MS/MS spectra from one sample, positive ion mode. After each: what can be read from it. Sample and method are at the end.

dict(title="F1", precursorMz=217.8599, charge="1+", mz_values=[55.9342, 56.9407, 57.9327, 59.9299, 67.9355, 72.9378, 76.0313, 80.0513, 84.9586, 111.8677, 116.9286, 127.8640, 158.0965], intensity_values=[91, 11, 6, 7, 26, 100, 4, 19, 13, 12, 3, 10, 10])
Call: Likely inorganic or metal-containing ion. Eluted at 15.3 min.

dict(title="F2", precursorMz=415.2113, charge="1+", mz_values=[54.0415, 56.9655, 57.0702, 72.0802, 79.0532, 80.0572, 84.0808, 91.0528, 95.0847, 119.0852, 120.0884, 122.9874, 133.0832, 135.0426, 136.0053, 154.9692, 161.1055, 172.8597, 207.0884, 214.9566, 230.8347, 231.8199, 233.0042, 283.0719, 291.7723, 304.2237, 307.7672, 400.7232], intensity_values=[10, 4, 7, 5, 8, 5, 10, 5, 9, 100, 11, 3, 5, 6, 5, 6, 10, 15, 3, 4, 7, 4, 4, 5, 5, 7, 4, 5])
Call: Tentative composition C24H31O6+. Eluted at 15.3 min.
Assigned peaks: m/z 119.0852 C9H11+; m/z 95.0847 C7H11+; m/z 79.0532 C6H7+; m/z 57.0702 C4H9+
Candidates for C24H30O6 [M+H]+, with the chance of each: 13% Dimethyldibenzylidene sorbitol, Cc1ccc(C2OC3COC(c4ccc(C)c(C)c4)OC3C(C(O)CO)O2)cc1C; 7% CCc1ccc(C2OC3COC(c4ccc(CC)cc4)OC3C(C(O)CO)O2)cc1; 80% something else

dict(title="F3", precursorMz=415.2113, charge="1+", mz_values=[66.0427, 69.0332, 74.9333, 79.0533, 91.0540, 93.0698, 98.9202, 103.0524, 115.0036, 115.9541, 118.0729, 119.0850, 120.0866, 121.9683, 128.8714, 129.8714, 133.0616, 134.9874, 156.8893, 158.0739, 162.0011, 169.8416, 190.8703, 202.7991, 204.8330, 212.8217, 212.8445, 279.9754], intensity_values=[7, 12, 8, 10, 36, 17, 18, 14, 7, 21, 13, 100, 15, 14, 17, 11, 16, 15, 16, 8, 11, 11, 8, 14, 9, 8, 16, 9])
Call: Tentative composition C24H31O6+. Much of the strong signal is not assigned to this ion. Eluted at 15.3 min.

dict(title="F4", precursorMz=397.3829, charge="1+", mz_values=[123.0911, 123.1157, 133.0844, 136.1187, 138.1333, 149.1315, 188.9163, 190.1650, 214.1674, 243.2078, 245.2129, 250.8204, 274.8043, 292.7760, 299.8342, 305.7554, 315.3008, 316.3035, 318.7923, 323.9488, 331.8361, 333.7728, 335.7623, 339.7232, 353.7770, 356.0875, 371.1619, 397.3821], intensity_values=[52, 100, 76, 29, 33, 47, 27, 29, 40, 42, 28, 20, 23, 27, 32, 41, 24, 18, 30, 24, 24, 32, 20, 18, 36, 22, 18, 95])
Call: Tentative composition C29H49+. A better scan would help confirm this. Much of the strong signal is not assigned to this ion. Eluted at 15.3 min.

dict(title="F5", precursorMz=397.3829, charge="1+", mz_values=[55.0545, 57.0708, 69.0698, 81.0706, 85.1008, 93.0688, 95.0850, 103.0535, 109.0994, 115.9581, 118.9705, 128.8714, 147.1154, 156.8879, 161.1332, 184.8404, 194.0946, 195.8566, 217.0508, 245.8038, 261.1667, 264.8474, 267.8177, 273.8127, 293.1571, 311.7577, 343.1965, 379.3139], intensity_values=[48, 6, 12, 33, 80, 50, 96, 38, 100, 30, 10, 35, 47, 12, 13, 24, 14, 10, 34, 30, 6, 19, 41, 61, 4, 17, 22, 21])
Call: Tentative composition C29H49+. Much of the strong signal is not assigned to this ion. Eluted at 15.3 min.

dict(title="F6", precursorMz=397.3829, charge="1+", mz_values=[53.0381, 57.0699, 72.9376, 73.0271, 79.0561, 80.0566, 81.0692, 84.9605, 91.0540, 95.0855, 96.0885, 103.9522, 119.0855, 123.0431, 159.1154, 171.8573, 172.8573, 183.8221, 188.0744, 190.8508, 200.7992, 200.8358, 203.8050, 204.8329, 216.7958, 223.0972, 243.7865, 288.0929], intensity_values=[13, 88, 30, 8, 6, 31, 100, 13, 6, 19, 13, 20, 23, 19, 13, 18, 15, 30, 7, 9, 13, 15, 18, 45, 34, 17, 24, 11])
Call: Tentative composition C29H49+. Much of the strong signal is not assigned to this ion. Eluted at 15.3 min.

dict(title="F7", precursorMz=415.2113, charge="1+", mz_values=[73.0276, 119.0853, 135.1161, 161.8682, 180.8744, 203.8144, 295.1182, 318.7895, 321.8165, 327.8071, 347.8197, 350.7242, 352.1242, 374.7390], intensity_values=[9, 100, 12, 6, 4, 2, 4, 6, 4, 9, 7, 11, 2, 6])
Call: Tentative composition C24H31O6+. Eluted at 15.3 min.
Assigned peaks: m/z 135.1161 C10H15+; m/z 119.0853 C9H11+; m/z 73.0276 C3H5O2+
Candidates, with the chance of each: 30% Schizandrin, COc1cc2c(c(OC)c1OC)-c1c(cc(OC)c(OC)c1OC)CC(C)(O)C(C)C2 as [M+H-H2O]+; 12% CCc1ccc(C2OC3COC(c4ccc(CC)cc4)OC3C(C(O)CO)O2)cc1 as [M+H]+; 11% Dimethyldibenzylidene sorbitol, Cc1ccc(C2OC3COC(c4ccc(C)c(C)c4)OC3C(C(O)CO)O2)cc1C as [M+H]+; 47% something else

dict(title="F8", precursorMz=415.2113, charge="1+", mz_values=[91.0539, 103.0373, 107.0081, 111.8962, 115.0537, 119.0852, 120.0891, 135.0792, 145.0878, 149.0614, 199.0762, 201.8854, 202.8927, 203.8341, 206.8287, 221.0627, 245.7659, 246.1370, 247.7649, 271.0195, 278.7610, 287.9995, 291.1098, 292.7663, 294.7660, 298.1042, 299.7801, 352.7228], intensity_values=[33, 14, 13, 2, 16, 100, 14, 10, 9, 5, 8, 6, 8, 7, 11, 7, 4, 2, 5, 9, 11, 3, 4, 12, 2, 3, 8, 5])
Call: Tentative composition C24H31O6+. Eluted at 15.3 min.
Assigned peaks: m/z 199.0762 C13H11O2+; m/z 119.0852 C9H11+; m/z 115.0537 C9H7+; m/z 91.0539 C7H7+

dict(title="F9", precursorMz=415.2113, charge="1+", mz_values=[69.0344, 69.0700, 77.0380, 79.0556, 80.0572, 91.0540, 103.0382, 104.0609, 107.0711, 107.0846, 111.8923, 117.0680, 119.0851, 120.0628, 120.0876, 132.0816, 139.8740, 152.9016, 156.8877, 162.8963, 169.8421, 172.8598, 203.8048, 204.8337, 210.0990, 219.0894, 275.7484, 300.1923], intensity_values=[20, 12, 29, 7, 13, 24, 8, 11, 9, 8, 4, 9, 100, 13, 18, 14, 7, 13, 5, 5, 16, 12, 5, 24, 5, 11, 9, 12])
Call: Tentative composition C24H31O6+. Eluted at 15.3 min.
Assigned peaks: m/z 119.0851 C9H11+; m/z 107.0846 C8H11+; m/z 107.0711 C4H11O3+; m/z 103.0382 C4H7O3+; m/z 91.0540 C7H7+; m/z 77.0380 C6H5+; m/z 69.0700 C5H9+; m/z 69.0344 C4H5O+
Candidates, with the chance of each: 9% Schizandrin, COc1cc2c(c(OC)c1OC)-c1c(cc(OC)c(OC)c1OC)CC(C)(O)C(C)C2 as [M+H-H2O]+; 4% Dimethyldibenzylidene sorbitol, Cc1ccc(C2OC3COC(c4ccc(C)c(C)c4)OC3C(C(O)CO)O2)cc1C as [M+H]+; 3% CCc1ccc(C2OC3COC(c4ccc(CC)cc4)OC3C(C(O)CO)O2)cc1 as [M+H]+; 84% something else

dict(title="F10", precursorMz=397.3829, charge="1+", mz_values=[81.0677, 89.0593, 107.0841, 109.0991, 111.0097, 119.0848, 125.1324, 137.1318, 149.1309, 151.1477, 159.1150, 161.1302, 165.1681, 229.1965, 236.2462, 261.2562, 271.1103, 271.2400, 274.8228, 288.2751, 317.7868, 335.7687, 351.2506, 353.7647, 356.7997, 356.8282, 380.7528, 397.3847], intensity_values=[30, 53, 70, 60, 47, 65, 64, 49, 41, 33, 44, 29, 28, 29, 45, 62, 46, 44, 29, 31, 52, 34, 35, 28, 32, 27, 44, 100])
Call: Tentative composition C29H49+. Much of the strong signal is not assigned to this ion. Eluted at 15.3 min.

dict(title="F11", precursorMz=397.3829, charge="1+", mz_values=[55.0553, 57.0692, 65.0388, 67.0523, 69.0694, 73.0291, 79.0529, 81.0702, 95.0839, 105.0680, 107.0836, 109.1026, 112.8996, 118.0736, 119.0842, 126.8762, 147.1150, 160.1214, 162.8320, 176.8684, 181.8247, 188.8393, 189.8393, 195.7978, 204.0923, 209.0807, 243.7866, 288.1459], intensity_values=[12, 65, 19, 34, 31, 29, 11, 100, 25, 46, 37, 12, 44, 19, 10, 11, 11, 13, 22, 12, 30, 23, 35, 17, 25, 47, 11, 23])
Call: Tentative composition C29H49+. Much of the strong signal is not assigned to this ion. Eluted at 15.3 min.

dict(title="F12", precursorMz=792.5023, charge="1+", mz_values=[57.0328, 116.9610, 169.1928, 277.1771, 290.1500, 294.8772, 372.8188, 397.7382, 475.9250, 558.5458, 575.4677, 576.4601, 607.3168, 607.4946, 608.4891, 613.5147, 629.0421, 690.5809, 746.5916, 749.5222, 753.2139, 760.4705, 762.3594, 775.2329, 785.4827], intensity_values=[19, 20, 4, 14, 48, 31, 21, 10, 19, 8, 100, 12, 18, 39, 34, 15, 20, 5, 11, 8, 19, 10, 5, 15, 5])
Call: Tentative composition C40H75NO12P+. Eluted at 15.3 min.
Assigned peaks: m/z 608.4891 C36H66NO6+; m/z 607.4946 C37H67O6+; m/z 576.4601 C35H62NO5+; m/z 575.4677 C36H63O5+; m/z 558.5458 C34H72NO4+; m/z 290.1500 C13H25NO4P+; m/z 116.9610 C2NO3P+•; m/z 57.0328 C3H5O+

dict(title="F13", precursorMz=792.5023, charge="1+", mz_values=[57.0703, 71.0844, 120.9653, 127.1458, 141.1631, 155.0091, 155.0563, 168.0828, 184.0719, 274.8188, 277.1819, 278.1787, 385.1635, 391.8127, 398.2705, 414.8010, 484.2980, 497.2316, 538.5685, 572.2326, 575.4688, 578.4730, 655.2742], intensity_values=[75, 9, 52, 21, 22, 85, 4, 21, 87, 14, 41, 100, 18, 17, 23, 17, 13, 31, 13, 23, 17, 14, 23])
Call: Tentative composition C40H75NO12P+. A better scan would help confirm this. Eluted at 15.3 min.
Assigned peaks: m/z 398.2705 C25H36NO3+; m/z 277.1819 C20H23N+•; m/z 184.0719 C9H12O4+•; m/z 141.1631 C10H21+; m/z 57.0703 C4H9+

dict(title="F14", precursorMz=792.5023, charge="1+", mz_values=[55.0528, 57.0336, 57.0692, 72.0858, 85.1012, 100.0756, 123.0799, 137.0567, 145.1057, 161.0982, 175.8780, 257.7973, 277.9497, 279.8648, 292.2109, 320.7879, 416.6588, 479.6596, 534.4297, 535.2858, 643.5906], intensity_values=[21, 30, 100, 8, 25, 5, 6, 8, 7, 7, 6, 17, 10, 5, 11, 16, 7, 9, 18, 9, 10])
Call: Tentative composition C40H75NO12P+. A better scan would help confirm this. Eluted at 15.3 min.
Assigned peaks: m/z 535.2858 C22H48O12P+; m/z 534.4297 C29H61NO5P+; m/z 292.2109 C14H30NO5+; m/z 123.0799 C8H11O+; m/z 100.0756 C5H10NO+; m/z 85.1012 C6H13+; m/z 57.0692 C4H9+; m/z 57.0336 C3H5O+

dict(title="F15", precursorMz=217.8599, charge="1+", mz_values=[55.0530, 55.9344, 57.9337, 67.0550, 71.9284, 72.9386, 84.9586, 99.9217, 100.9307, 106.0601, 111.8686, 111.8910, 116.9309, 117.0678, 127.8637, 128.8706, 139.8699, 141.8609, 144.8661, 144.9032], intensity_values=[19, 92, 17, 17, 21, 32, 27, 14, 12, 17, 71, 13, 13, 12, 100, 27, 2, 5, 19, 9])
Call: Likely inorganic or metal-containing ion. Eluted at 15.3 min.

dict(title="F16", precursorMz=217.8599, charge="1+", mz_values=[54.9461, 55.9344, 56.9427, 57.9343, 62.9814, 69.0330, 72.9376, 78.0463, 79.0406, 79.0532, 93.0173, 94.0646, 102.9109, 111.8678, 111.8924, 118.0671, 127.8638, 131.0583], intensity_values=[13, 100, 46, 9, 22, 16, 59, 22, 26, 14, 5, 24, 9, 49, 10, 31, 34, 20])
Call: Likely inorganic or metal-containing ion. Eluted at 15.3 min.

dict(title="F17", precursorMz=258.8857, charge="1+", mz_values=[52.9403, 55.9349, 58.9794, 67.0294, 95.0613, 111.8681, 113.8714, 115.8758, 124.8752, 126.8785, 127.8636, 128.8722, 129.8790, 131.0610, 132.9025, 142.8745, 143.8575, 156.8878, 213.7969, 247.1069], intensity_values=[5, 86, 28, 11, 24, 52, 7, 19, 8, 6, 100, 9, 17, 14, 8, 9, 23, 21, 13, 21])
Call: Likely inorganic or metal-containing ion. Eluted at 15.3 min.

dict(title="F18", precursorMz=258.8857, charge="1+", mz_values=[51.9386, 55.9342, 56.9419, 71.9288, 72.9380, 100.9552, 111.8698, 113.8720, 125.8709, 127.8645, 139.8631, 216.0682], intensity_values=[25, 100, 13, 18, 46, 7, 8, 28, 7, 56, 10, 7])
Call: Likely inorganic or metal-containing ion. Eluted at 15.3 min.

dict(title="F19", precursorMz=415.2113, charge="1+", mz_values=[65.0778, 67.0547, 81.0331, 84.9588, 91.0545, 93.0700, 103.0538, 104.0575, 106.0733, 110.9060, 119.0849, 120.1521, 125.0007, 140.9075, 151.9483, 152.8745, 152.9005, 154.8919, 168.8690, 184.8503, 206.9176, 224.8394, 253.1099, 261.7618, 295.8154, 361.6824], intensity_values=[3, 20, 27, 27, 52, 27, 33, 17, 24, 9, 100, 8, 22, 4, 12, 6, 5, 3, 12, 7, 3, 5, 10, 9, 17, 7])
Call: Tentative composition C24H31O6+. Eluted at 15.3 min.
Assigned peaks: m/z 119.0849 C9H11+; m/z 103.0538 C8H7+; m/z 93.0700 C7H9+; m/z 91.0545 C7H7+; m/z 81.0331 C5H5O+; m/z 67.0547 C5H7+
Candidates, with the chance of each: 27% Schizandrin, COc1cc2c(c(OC)c1OC)-c1c(cc(OC)c(OC)c1OC)CC(C)(O)C(C)C2 as [M+H-H2O]+; 7% CCc1ccc(C2OC3COC(c4ccc(CC)cc4)OC3C(C(O)CO)O2)cc1 as [M+H]+; 66% something else

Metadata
Sample origin: Tunicata
Mass spectrometer: 6545 Q-TOF LC/MS
Preparation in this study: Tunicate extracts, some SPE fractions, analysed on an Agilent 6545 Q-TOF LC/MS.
Sample metadata: method: Agilent 6545 Q-TOF LC/MS; material: tunicate
Data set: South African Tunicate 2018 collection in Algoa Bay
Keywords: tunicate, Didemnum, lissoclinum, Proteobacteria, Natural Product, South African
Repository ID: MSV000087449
